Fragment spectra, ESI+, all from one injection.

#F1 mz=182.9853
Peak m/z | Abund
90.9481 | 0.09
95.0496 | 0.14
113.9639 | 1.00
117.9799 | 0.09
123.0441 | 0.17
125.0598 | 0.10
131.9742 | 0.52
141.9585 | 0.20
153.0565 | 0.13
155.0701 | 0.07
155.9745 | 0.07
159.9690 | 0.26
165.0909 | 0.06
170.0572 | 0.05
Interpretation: Likely iron adduct ion: FeC5H7N2O2+. This scan alone may not settle the call. RT 0.1 min.

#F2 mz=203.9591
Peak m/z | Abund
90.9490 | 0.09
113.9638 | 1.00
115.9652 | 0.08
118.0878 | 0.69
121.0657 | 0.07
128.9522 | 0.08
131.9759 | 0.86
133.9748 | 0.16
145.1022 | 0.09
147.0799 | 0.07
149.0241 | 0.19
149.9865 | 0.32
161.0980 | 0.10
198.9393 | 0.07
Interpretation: Reads as inorganic or metal-containing ion. This scan alone may not settle the call. RT 0.2 min.

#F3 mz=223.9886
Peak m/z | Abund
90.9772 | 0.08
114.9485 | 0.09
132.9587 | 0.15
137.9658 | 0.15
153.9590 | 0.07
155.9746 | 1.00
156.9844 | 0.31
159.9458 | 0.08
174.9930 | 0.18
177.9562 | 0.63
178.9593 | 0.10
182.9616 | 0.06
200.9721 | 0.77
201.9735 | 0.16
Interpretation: Reads as inorganic or metal-containing ion. RT 0.2 min.

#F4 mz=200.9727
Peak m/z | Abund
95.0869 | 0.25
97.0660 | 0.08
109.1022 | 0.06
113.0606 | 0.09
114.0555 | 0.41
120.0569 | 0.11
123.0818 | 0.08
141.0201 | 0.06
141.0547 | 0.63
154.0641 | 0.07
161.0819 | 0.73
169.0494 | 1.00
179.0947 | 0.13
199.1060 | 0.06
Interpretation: Reads as inorganic or metal-containing ion. This scan alone may not settle the call. RT 0.2 min.

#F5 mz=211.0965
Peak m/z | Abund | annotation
94.0537 | 0.20 | 
95.0869 | 0.32 | 
99.0444 | 0.45 | C5H7O2+ (C6H8O2 lost)
105.0340 | 0.56 | C7H5O+ (C4H10O3 lost)
107.0870 | 0.24 | 
109.0662 | 0.25 | 
109.1026 | 0.35 | 
133.1026 | 0.24 | 
135.1181 | 0.21 | 
149.0596 | 1.00 | C9H9O2+ (C2H6O2 lost)
153.0927 | 0.27 | 
167.0700 | 0.60 | C9H11O3+ (C2H4O lost)
175.1501 | 0.27 | 
193.1246 | 0.21 | 
Interpretation: The ion is C11H15O4+. This scan alone may not settle the call. RT 0.2 min.

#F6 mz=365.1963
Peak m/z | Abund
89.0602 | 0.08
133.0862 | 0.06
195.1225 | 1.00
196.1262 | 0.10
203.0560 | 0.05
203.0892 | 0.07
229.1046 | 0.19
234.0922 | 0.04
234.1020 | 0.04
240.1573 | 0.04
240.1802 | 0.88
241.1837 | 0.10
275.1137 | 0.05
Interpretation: Low-mass fragments fit 133.0862 C6H13O3+, 89.0602 C4H9O2+. No formula scored well. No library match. RT 0.5 min.

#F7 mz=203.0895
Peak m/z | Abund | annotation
85.0653 | 0.05 | C5H9O+ (C2H7NaO4 lost)
86.0605 | 0.08 | 
140.0704 | 0.11 | 
144.0653 | 0.05 | 
144.1016 | 0.06 | 
158.1175 | 0.09 | 
167.0702 | 0.04 | 
168.0653 | 0.07 | 
171.0626 | 1.00 | C6H12NaO4+ (CH4O lost)
172.0661 | 0.09 | 
186.0757 | 0.04 | 
203.0888 | 0.36 | C7H16NaO5+ precursor
Interpretation: Best ion formula, uncertain: C7H16NaO5+. The call may need more than this one scan. RT 0.5 min.

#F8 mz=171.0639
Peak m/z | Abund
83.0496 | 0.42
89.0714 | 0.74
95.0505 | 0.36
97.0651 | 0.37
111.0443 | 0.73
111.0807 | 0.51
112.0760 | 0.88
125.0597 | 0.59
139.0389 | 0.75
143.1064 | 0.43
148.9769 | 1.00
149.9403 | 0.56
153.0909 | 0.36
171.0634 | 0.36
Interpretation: C8H11O4+; most likely C8H10O4 as [M+H]+. No structure assigned. RT 0.5 min.

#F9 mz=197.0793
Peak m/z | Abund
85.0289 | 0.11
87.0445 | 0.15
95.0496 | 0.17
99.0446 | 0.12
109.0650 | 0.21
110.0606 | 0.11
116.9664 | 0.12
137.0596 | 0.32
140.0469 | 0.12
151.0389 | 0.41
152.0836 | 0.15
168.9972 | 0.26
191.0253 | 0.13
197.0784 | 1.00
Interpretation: The ion is C8H14NaO4+. This ion alone may not settle the call. RT 0.5 min.

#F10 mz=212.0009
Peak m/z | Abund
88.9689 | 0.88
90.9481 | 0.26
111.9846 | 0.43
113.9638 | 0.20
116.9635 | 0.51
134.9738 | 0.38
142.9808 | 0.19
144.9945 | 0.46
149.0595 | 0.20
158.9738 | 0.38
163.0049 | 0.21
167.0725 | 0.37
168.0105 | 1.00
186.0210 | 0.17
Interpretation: Likely iron adduct ion: FeC7H10NO3+. RT 0.6 min.

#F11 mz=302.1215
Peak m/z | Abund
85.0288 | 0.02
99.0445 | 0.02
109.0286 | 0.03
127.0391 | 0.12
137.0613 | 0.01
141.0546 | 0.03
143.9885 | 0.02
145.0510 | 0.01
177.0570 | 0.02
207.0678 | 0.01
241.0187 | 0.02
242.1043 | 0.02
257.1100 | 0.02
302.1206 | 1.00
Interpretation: Low-mass fragments fit 145.0510 C7H5N4+, 141.0546 C7H9O3+, 109.0286 C6H5O2+, 99.0445 C5H7O2+, 85.0288 C4H5O2+. No formula scored well. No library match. RT 0.6 min.

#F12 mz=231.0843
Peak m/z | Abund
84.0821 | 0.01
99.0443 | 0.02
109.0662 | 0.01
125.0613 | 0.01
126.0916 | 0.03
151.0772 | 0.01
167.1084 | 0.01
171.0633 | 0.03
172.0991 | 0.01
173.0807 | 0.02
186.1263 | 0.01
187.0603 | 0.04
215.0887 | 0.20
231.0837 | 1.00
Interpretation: Best ion formula, uncertain: C8H16NaO6+. This ion alone may not settle the call. RT 0.6 min.

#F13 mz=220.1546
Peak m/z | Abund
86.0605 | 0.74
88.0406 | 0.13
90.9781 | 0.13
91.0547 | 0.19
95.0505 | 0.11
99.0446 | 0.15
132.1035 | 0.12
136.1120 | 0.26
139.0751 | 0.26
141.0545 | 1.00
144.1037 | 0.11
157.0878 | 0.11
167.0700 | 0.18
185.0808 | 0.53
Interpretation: The ion is C10H22NO4+. This ion alone may not settle the call. RT 0.6 min.

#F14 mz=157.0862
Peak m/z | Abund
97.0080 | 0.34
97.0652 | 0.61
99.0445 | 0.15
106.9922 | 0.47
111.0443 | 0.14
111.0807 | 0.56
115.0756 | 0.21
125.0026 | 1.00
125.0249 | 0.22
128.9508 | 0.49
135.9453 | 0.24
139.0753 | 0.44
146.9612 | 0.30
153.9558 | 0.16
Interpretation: C8H13O3+; most likely C8H12O3 as [M+H]+. No structure assigned. Some main peaks are unassigned, so the spectrum may be mixed. RT 0.6 min.

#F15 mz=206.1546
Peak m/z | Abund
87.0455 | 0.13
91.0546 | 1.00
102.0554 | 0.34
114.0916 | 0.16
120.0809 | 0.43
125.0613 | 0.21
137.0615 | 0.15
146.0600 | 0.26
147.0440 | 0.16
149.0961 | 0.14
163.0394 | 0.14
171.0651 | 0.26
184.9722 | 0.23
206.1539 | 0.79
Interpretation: Low-mass fragments fit 149.0961 C10H13O+, 120.0809 C8H10N+, 114.0916 C6H12NO+, 91.0546 C7H7+. No formula scored well. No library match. RT 0.6 min.

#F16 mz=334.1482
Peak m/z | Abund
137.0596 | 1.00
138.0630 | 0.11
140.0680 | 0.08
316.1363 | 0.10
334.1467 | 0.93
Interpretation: No formula scored well. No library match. RT 0.6 min.

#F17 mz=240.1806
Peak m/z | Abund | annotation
89.0602 | 0.43 | C4H9O2+ (C6H17NO3 lost)
107.0705 | 0.05 | C4H11O3+ from *OCCOCCO
133.0859 | 0.26 | 
151.0963 | 0.04 | C6H15O4+ from *OCCOCCOCCO
177.1119 | 0.06 | C8H17O4+ (C2H9NO lost)
195.1225 | 1.00 | C8H19O5+ (C2H7N lost)
196.1259 | 0.11 | 
Interpretation: [M+NH4]+ of C10H22O5, probably 3,6,9,12-Tetraoxatetradecan-1-ol, CCOCCOCCOCCOCCO. RT 0.6 min.
Candidates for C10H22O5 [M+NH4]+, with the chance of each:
- 3,6,9,12-Tetraoxatetradecan-1-ol, CCOCCOCCOCCOCCO: 0.73
- other: 0.27

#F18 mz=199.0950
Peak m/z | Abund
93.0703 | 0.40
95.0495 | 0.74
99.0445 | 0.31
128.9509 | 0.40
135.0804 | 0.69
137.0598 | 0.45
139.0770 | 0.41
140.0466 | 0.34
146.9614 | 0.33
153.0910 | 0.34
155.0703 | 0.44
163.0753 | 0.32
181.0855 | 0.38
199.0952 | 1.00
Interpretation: Precursor loses H2O to 181.0855. Low-mass fragments fit 155.0703 C8H11O3+, 135.0804 C9H11O+, 99.0445 C5H7O2+, 95.0495 C6H7O+, 93.0703 C7H9+. No formula scored well. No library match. RT 0.6 min.

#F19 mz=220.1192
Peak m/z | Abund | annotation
86.0605 | 0.30 | C4H8NO+ (C5H10O4 lost)
86.0969 | 0.20 | C5H12N+ (C4H6O5 lost)
87.0447 | 0.17 | C4H7O2+ (C5H11NO3 lost)
90.0554 | 1.00 | C3H8NO2+ (C6H10O3 lost)
95.0496 | 0.09 | C6H7O+ (C3H11NO4 lost)
95.0618 | 0.26 | 
116.0344 | 0.20 | C4H6NO3+ (C5H12O2 lost)
124.0759 | 0.14 | C7H10NO+ (C2H8O4 lost)
132.1020 | 0.22 | C6H14NO2+ (C3H4O3 lost)
173.1284 | 0.16 | 
176.1182 | 0.41 | 
184.0966 | 0.30 | C9H14NO3+ (2 H2O lost)
202.1071 | 0.44 | C9H16NO4+ (H2O lost)
220.1207 | 0.41 | 
Interpretation: Tentatively pantothenic acid, CC(C)(CO)C(O)C(=O)NCCC(=O)O (C9H17NO5, [M+H]+). RT 0.7 min.
Candidates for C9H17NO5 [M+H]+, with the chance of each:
- pantothenic acid, CC(C)(CO)C(O)C(=O)NCCC(=O)O: 0.53
- 3-[(3,5-dihydroxy-3-methylpentanoyl)amino]propanoic acid, CC(O)(CCO)CC(=O)NCCC(=O)O: 0.09
- 3-[(2,4-dihydroxy-4-methylpentanoyl)amino]propanoic acid, CC(C)(O)CC(O)C(=O)NCCC(=O)O: 0.06
- other: 0.32

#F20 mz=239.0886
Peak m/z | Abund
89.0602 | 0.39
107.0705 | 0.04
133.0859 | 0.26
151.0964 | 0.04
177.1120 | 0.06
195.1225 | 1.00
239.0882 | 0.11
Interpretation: The ion is C10H16NaO5+. This scan alone may not settle the call. Some main peaks are unassigned, so the spectrum may be mixed. RT 0.7 min.

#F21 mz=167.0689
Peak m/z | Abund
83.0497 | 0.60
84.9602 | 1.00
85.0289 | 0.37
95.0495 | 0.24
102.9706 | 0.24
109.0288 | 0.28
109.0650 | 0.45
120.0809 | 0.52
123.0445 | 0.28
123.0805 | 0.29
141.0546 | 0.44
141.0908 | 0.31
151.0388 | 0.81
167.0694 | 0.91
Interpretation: Low-mass fragments fit 141.0546 C7H9O3+, 123.0805 C8H11O+, 123.0445 C7H7O2+, 109.0650 C7H9O+, 109.0288 C6H5O2+, 95.0495 C6H7O+, 85.0289 C4H5O2+, 83.0497 C5H7O+. No formula scored well. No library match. RT 0.7 min.

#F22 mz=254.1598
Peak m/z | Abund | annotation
87.0445 | 0.45 | C4H7O2+ (C6H17NO4 lost)
89.0602 | 0.11 | C4H9O2+ (C6H15NO4 lost)
103.0393 | 0.25 | C4H7O3+ (C6H17NO3 lost)
103.0770 | 0.06 | 
113.9651 | 0.07 | 
125.0962 | 0.08 | C8H13O+ (C2H11NO5 lost)
143.1066 | 0.08 | C8H15O2+ (C2H9NO4 lost)
163.0963 | 0.66 | C7H15O4+ (C3H9NO2 lost)
165.0886 | 0.25 | 
175.0962 | 0.08 | C8H15O4+ (C2H9NO2 lost)
191.0912 | 0.29 | C8H15O5+ (C2H9NO lost)
209.1017 | 1.00 | C8H17O6+ (C2H7N lost)
210.1088 | 0.11 | 
254.1589 | 0.10 | C10H24NO6+ precursor
Interpretation: C10H24NO6+; most likely C10H20O6 as [M+NH4]+. No structure assigned. RT 0.7 min.

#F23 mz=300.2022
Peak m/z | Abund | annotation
87.0446 | 1.00 | C4H7O2+
88.0487 | 0.05 | 
131.0703 | 0.23 | C6H11O3+ (C6H19NO4 lost)
151.0391 | 0.04 | 
169.0494 | 0.13 | 
181.0494 | 0.06 | 
219.1224 | 0.45 | C10H19O5+ (C2H11NO2 lost)
220.1258 | 0.05 | 
237.1330 | 0.23 | C10H21O6+ (C2H9NO lost)
282.1914 | 0.05 | C12H28NO6+ (H2O lost)
Interpretation: Tentatively Hexaethylene glycol, OCCOCCOCCOCCOCCOCCO (C12H26O7, [M+NH4]+). RT 0.7 min.
Candidates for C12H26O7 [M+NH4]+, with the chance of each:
- Hexaethylene glycol, OCCOCCOCCOCCOCCOCCO: 0.60
- other: 0.40

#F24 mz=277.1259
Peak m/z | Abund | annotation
86.0606 | 0.07 | 
87.0445 | 0.07 | C4H7O2+ (C6H15NaO5 lost)
236.1490 | 0.10 | 
259.1149 | 1.00 | C10H20NaO6+ (H2O lost)
260.1185 | 0.13 | 
277.1255 | 0.94 | C10H22NaO7+ precursor
Interpretation: C10H22NaO7+; most likely C10H22O7 as [M+Na]+. No structure assigned. RT 0.7 min.

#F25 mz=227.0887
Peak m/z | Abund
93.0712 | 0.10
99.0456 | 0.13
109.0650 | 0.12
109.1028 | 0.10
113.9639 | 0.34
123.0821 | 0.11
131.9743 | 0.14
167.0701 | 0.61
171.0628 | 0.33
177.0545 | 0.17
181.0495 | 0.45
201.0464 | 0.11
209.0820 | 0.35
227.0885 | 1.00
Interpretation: The ion is C9H16NaO5+. This ion alone may not settle the call. RT 0.7 min.

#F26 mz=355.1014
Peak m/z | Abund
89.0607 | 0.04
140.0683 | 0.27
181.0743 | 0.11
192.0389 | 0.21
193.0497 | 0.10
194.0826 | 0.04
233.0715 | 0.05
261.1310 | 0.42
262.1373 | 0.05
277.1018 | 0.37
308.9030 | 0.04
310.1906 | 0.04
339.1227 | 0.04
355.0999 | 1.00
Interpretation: Precursor loses C6H10O5 to 193.0497. No formula scored well. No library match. RT 0.7 min.

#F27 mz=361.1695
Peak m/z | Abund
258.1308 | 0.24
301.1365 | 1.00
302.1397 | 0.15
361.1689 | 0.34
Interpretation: Candidate ion formulas, none certain: C18H25N4O2S+ (75% of fragment height). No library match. RT 0.7 min.

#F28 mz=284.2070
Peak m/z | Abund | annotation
89.0602 | 0.57 | C4H9O2+ (C8H21NO4 lost)
133.0859 | 0.49 | C6H13O3+ (C6H17NO3 lost)
151.0986 | 0.05 | 
152.0586 | 0.05 | 
177.1145 | 0.11 | 
195.1254 | 0.04 | 
239.1258 | 0.05 | 
239.1487 | 1.00 | C10H23O6+ (C2H7N lost)
240.1523 | 0.14 | 
253.0900 | 0.04 | 
Interpretation: C12H30NO6+; most likely C12H26O6 as [M+NH4]+. No structure assigned. This scan alone may not settle the call. RT 0.7 min.
Candidates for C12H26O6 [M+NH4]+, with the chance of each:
- 3,6,9,12,15-Pentaoxaheptadecan-1-ol, CCOCCOCCOCCOCCOCCO: 0.44
- other: 0.56

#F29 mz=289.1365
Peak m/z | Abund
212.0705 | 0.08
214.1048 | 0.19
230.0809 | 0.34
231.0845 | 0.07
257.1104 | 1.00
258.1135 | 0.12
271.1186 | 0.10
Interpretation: Precursor loses CH4O to 257.1104, C2H5NO2 to 214.1048. No formula scored well. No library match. RT 0.7 min.

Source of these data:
Source given for the study: drinking fountain
Instrument: Q Exactive
Preparation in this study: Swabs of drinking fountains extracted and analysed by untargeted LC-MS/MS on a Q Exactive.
Material: drinking fountain swab
Setting: public drinking fountain
Dataset: Wide MS Course Human Habitat Group 5
Keywords: Metabolomics, Meta-metabolimcs
